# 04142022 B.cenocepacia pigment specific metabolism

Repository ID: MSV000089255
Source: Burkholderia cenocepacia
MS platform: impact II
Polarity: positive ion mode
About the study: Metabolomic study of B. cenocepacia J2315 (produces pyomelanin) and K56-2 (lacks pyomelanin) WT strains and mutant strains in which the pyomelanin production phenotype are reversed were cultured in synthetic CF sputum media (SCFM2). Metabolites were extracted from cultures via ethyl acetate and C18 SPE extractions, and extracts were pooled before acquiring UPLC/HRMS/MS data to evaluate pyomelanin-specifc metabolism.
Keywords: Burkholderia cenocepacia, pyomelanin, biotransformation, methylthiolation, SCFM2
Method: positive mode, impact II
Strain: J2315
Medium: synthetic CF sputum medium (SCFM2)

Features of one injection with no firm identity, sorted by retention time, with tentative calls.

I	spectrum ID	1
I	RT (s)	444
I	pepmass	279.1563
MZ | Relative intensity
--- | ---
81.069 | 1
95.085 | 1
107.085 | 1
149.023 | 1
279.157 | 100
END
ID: Best ion formula, uncertain: C14H24NaO4+.
Chance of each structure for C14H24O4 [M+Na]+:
  0.08 [2-(1-acetyloxypentyl)cyclopentyl] acetate, CCCCC(OC(C)=O)C1CCCC1OC(C)=O
  0.04 CC(=O)OCC1C(C)CCC1C(C)(C)OC(C)=O
  0.88 something else

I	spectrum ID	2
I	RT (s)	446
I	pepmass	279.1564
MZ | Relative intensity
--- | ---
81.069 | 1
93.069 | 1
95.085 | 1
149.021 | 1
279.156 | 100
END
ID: Best ion formula, uncertain: C14H24NaO4+.
Chance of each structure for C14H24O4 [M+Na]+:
  0.22 [2-(1-acetyloxypentyl)cyclopentyl] acetate, CCCCC(OC(C)=O)C1CCCC1OC(C)=O
  0.06 CC(=O)OC1CC(C(C)C)C(OC(C)=O)CC1C
  0.72 something else

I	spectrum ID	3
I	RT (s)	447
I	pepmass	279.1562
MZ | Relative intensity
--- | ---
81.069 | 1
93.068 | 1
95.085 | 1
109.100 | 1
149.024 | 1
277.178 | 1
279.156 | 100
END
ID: Likely formula C14H24O4 ([M+Na]+, ion C14H24NaO4+).

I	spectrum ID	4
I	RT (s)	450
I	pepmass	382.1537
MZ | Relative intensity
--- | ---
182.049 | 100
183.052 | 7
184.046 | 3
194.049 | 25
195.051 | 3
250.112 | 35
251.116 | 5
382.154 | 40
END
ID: [M+H]+ of C16H23N5O4S, probably CSc1nc(NCC=C(C)C)c2ncn(C3OC(CO)C(O)C3O)c2n1.
Chance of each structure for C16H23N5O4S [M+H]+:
  0.77 CSc1nc(NCC=C(C)C)c2ncn(C3OC(CO)C(O)C3O)c2n1
  0.23 something else

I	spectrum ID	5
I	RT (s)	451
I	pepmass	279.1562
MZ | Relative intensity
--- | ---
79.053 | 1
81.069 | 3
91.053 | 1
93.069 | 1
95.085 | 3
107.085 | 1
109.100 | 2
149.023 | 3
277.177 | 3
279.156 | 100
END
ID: Best ion formula, uncertain: C14H24NaO4+.

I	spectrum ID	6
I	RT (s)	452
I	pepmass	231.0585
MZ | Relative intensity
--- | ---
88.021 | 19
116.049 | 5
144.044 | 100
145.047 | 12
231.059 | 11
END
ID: [M+H]+ of C12H10N2OS; best candidate, uncertain: 3-(4,5-dihydro-1,3-thiazole-2-carbonyl)-1H-indole, O=C(C1=NCCS1)c1c[nH]c2ccccc12. Likely class: Indoles and derivatives.
Chance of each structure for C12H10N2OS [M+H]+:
  0.56 3-(4,5-dihydro-1,3-thiazole-2-carbonyl)-1H-indole, O=C(C1=NCCS1)c1c[nH]c2ccccc12
  0.44 something else

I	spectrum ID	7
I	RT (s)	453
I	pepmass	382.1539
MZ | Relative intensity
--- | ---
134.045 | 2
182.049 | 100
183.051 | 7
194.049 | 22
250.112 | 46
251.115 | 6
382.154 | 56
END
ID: [M+H]+ of C16H23N5O4S, probably CSc1nc(NCC=C(C)C)c2ncn(C3OC(CO)C(O)C3O)c2n1. Likely class: Purine nucleosides.
Chance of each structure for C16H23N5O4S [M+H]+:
  0.77 CSc1nc(NCC=C(C)C)c2ncn(C3OC(CO)C(O)C3O)c2n1
  0.23 something else

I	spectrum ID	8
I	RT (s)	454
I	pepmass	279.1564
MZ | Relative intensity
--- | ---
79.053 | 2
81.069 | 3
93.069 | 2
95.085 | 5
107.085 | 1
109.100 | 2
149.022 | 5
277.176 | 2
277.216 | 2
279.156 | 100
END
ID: Best ion formula, uncertain: C14H24NaO4+. This scan alone may not settle the call.

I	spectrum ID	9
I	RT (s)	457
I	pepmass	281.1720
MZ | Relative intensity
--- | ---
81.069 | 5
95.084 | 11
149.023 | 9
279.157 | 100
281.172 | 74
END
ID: Likely formula C14H26O4 ([M+Na]+, ion C14H26NaO4+).

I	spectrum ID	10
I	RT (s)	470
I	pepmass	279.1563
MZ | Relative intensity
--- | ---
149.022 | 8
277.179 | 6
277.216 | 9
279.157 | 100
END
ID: Composition C14H24NaO4+; not identified further. This scan alone may not settle the call.

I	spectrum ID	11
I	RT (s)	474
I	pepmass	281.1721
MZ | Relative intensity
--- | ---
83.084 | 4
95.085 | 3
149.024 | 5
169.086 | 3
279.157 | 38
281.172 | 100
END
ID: Likely formula C14H26O4 ([M+Na]+, ion C14H26NaO4+).

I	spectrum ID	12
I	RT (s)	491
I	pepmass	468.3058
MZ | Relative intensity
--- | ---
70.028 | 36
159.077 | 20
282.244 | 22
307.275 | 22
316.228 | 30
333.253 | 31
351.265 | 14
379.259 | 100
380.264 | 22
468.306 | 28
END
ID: Tentative formulas, best first: C24H42N3O6+ (90% of fragment height). By mass alone: 70.028 C3H4NO+.

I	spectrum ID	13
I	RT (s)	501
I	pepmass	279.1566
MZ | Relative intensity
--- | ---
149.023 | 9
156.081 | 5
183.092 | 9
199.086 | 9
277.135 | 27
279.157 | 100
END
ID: Best ion formula, uncertain: C14H24NaO4+. This scan alone may not settle the call.

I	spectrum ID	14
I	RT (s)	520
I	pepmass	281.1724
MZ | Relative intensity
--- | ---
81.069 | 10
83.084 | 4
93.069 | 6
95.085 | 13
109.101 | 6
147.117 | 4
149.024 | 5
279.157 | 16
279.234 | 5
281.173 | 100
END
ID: Likely formula C14H26O4 ([M+Na]+, ion C14H26NaO4+).
Chance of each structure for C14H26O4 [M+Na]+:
  0.39 Tetradecanedioic acid, O=C(O)CCCCCCCCCCCCC(=O)O
  0.61 something else

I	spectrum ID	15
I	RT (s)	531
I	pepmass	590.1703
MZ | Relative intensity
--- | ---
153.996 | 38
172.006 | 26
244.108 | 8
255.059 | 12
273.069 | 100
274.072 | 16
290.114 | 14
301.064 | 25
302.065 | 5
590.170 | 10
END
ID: Best ion formula, uncertain: C29H28N5O7S+.
